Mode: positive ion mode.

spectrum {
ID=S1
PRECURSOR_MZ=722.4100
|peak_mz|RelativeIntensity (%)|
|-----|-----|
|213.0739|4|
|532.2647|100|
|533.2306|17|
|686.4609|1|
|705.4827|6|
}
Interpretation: Tentative composition C42H57N3NaO6+. A better scan would help confirm this. RT 652 s.

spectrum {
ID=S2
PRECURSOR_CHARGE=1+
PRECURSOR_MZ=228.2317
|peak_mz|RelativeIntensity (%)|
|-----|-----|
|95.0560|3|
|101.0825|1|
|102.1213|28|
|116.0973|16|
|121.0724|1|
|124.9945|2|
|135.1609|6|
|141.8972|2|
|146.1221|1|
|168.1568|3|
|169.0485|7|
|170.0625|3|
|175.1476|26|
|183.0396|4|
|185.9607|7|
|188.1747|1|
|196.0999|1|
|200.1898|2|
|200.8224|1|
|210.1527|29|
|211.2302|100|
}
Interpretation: Tentative composition C14H30NO+. Class: Organonitrogen compounds. Confidence 0.78. RT 634 s.

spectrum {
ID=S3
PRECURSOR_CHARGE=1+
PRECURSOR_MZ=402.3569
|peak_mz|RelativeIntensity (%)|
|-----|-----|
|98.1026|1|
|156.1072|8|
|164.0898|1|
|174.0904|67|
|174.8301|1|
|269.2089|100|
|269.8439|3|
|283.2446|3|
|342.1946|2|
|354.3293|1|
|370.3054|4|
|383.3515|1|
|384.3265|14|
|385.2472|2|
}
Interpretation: Ion formula C23H48NO4+; adduct and structure open. A better scan would help confirm this. RT 615 s.

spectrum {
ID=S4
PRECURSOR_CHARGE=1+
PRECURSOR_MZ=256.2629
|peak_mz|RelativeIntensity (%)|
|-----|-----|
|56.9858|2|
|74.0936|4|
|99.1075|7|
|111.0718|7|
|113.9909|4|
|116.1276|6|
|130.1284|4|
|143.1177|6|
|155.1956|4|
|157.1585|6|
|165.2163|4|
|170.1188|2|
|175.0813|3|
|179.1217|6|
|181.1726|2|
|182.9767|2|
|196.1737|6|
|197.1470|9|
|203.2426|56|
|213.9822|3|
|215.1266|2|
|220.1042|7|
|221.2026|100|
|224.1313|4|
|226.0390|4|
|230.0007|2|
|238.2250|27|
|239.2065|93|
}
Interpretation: Tentative composition C16H34NO+. A better scan would help confirm this. RT 611 s.

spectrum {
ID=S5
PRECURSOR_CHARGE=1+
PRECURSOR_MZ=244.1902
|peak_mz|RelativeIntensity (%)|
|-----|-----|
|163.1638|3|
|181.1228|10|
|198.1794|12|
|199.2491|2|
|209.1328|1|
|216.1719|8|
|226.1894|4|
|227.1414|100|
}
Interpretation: Ion formula C13H26NO3+; adduct and structure open. A better scan would help confirm this. Much of the strong signal is not assigned to this ion. RT 622 s.

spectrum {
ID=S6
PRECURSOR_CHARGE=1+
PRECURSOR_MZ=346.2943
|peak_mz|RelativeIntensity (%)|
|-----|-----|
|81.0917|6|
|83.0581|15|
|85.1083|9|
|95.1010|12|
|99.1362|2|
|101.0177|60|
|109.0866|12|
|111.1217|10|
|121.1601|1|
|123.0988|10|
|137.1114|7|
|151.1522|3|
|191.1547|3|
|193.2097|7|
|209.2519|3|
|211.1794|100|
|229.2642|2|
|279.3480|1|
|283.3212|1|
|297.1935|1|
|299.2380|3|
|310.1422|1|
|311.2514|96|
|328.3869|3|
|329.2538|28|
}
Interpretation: Tentative composition C19H40NO4+. A better scan would help confirm this. Much of the strong signal is not assigned to this ion. RT 610 s.

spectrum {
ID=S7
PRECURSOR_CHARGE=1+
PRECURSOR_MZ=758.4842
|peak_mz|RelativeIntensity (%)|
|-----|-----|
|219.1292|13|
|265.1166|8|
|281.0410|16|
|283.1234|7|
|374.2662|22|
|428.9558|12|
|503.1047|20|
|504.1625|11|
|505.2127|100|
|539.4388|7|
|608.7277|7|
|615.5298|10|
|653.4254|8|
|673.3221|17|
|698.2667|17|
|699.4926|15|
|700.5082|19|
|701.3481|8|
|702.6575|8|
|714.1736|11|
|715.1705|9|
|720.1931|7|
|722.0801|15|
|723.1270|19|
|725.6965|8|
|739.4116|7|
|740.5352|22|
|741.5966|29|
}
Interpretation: Tentative composition C44H64N5O6+. This ion alone may not settle the call. RT 646 s.

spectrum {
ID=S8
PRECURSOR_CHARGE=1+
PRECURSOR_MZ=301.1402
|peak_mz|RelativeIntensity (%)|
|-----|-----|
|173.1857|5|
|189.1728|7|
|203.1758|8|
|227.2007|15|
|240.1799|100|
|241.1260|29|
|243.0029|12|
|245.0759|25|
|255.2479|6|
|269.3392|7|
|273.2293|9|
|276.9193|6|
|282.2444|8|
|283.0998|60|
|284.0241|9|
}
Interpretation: Ion formula C16H22NaO4+; adduct and structure open. This ion alone may not settle the call. RT 650 s.

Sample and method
Instrument: LTQ Velos ETD
This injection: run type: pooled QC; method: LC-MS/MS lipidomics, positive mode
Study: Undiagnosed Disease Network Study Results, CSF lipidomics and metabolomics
Keywords: metabolomics, lipidomics, rare disease, cerebrospinal fluid, undiagnosed diseases
